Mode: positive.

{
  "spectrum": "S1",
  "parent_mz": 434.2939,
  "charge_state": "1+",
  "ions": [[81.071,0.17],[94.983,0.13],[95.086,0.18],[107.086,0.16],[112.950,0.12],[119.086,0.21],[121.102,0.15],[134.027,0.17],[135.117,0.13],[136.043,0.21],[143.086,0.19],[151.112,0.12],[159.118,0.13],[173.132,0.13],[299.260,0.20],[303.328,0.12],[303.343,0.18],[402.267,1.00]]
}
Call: Ion formula probably C22H44NO5S+. (p = 0.57). RT 678 s.
Peak formulas, by exact mass: 81.071 C6H9+ | 94.983 C4HNS+• | 95.086 C7H11+ | 107.086 C8H11+ | 119.086 C9H11+ | 121.102 C9H13+ | 134.027 C4H8NO2S+ | 135.117 C10H15+ | 136.043 C4H10NO2S+ | 143.086 C11H11+ | 151.112 C10H15O+ | 159.118 C12H15+ | 173.132 C13H17+ | 299.260 C18H35O3+ loss of C4H9NO2S | 402.267 C21H40NO4S+ loss of CH4O

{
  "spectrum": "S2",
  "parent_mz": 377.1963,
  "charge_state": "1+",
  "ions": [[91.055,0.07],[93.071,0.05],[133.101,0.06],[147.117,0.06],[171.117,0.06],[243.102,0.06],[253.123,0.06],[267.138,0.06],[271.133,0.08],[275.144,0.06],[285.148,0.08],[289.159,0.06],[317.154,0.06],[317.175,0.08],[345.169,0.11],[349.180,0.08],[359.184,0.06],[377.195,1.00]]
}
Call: Composition C21H29O6+; not identified further. (p = 0.96). RT 679 s.
Peak formulas, by exact mass: 91.055 C7H7+ | 93.071 C7H9+ | 133.101 C10H13+ | 147.117 C11H15+ | 171.117 C13H15+ | 243.102 C15H15O3+ loss of C6H14O3 | 267.138 C18H19O2+ loss of C3H10O4 | 271.133 C17H19O3+ loss of C4H10O3 | 275.144 C20H19O+ loss of CH10O5 | 285.148 C18H21O3+ loss of C3H8O3 | 317.175 C19H25O4+ loss of C2H4O2 | 377.195 C21H29O6+ precursor

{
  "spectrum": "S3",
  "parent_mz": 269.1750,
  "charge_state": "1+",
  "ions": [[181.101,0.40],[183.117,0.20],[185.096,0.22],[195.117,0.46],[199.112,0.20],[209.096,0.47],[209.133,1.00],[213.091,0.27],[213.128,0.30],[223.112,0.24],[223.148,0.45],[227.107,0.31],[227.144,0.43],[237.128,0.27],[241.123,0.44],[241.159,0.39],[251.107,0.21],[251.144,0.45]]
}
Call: Ion formula probably C15H25O4+. This spectrum alone may not be enough to confirm it. RT 680 s.

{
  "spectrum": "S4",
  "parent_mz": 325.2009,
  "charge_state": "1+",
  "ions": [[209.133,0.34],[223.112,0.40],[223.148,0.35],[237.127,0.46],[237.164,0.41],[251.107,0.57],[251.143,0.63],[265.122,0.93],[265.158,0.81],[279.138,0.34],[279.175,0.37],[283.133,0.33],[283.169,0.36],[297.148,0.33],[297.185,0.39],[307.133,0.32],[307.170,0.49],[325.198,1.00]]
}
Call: Reads as calcium adduct ion (CaC13H32N3O2Na+). (p = 0.64). RT 683 s.

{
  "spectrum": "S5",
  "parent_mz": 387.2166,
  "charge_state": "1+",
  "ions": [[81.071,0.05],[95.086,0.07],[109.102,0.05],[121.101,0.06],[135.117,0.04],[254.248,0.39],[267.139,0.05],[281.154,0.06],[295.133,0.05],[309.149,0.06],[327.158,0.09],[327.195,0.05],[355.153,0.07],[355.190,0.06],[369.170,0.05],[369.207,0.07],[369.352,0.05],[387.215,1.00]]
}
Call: Composition C23H31O5+; not identified further. RT 686 s.

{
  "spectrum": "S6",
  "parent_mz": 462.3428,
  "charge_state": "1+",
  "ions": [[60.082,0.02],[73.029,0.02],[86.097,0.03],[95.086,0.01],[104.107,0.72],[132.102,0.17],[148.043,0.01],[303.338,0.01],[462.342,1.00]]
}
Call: Tentatively LDGCC 14:0, CCCCCCCCCCCCCC(=O)OCC(O)COC(OCC[N+](C)(C)C)C(=O)[O-] or a related isomer (C24H47NO7, [M+H]+). (p = 0.63). RT 687 s.
Possible structures for C24H47NO7 [M+H]+ (probability): LDGCC 14:0, CCCCCCCCCCCCCC(=O)OCC(O)COC(OCC[N+](C)(C)C)C(=O)[O-] (0.63) | other (0.37)
Peak formulas, by exact mass: 104.107 C5H14NO+ | 132.102 C6H14NO2+ | 462.342 C24H48NO7+ precursor

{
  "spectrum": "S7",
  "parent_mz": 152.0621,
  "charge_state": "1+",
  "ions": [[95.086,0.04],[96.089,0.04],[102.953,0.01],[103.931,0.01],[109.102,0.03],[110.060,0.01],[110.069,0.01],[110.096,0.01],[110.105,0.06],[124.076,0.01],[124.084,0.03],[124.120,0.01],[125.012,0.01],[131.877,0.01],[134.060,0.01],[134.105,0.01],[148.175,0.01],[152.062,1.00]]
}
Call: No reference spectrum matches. No formula scored well. RT 682 s.

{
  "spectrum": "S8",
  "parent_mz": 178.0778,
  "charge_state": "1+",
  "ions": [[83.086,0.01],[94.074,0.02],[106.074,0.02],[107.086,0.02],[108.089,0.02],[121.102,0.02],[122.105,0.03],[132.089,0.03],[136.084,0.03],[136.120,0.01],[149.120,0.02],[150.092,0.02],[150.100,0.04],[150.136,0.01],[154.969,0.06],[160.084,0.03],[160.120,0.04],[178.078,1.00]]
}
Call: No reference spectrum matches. No formula scored well. RT 681 s.

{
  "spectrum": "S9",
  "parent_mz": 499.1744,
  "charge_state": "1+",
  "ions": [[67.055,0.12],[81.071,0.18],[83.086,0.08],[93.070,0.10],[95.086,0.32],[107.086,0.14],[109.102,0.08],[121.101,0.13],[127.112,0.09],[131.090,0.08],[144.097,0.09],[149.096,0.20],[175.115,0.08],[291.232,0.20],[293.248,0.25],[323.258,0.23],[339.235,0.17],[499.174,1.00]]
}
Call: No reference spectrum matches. No formula scored well. By mass alone: 149.096 C10H13O+, 127.112 C8H15O+, 121.101 C9H13+, 109.102 C8H13+, 107.086 C8H11+, 95.086 C7H11+, 93.070 C7H9+, 83.086 C6H11+, 81.071 C6H9+, 67.055 C5H7+. RT 672 s.

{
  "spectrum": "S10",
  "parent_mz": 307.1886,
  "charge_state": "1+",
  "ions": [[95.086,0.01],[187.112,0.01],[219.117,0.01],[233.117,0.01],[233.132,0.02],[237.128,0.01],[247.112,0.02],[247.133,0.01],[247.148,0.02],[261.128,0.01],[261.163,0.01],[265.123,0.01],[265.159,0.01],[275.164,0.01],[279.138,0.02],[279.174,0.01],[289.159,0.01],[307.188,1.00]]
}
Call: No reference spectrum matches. No formula scored well. Losses from the precursor: CH4O to 275.164. By mass alone: 95.086 C7H11+. RT 675 s.

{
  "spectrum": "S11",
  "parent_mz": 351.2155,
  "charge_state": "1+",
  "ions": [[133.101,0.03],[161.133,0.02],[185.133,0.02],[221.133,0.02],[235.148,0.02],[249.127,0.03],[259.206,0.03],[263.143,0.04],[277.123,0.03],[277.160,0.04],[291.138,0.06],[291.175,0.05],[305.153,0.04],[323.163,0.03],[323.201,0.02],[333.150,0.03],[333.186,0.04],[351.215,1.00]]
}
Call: Reads as calcium adduct ion (CaC18H35N2S+). (p = 0.55). RT 677 s.

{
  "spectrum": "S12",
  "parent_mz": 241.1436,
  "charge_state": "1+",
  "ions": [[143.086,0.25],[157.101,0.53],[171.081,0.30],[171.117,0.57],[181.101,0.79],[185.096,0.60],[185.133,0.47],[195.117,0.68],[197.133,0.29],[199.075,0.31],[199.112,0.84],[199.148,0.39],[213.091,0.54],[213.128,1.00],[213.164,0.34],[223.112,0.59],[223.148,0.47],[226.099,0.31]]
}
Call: Ion formula probably C13H21O4+. This spectrum alone may not be enough to confirm it. RT 671 s.

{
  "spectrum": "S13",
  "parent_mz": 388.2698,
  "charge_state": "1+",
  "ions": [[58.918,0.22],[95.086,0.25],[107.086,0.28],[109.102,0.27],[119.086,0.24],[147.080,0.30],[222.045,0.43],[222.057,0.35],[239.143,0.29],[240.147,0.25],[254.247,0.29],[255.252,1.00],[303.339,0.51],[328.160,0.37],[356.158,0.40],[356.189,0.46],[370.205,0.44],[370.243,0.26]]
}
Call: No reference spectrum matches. No formula scored well. By mass alone: 119.086 C9H11+, 109.102 C8H13+, 107.086 C8H11+, 95.086 C7H11+. RT 690 s.

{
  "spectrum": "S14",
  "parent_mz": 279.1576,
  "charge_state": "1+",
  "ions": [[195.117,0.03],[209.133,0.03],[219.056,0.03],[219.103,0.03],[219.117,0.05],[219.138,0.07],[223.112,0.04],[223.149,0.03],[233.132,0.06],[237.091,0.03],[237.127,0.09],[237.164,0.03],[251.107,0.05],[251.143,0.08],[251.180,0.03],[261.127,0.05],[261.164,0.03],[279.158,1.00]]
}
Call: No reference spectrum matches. No formula scored well. Losses from the precursor: C2H4O2 to 219.138. RT 673 s.

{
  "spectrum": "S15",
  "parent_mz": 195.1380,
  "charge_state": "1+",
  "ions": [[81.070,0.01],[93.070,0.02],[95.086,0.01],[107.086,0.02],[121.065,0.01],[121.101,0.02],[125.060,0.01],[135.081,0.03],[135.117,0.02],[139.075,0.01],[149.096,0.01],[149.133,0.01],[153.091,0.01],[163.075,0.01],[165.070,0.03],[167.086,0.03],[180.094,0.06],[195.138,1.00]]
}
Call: Composition C12H19O2+; not identified further. (p = 1.00). RT 685 s.
Peak formulas, by exact mass: 81.070 C6H9+ loss of C6H10O2 | 93.070 C7H9+ loss of C5H10O2 | 95.086 C7H11+ loss of C5H8O2 | 107.086 C8H11+ loss of C4H8O2 | 121.065 C8H9O+ loss of C4H10O | 121.101 C9H13+ loss of C3H6O2 | 125.060 C7H9O2+ loss of C5H10 | 135.081 C9H11O+ loss of C3H8O | 135.117 C10H15+ loss of C2H4O2 | 139.075 C8H11O2+ loss of C4H8 | 149.096 C10H13O+ loss of C2H6O | 149.133 C11H17+ loss of CH2O2 | 153.091 C9H13O2+ loss of C3H6 | 195.138 C12H19O2+ precursor

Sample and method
Listed for the study as a whole: Synechococcus, environmental samples
Instrument: Orbitrap QExactive HF
Study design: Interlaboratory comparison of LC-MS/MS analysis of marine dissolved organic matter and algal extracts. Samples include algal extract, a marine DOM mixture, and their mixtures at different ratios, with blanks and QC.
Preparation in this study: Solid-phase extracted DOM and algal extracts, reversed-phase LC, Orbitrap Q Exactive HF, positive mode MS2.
Run details: material: mixture of algal extract and marine DOM
Dataset: DOM Interlab-LCMS 2021 - lab15
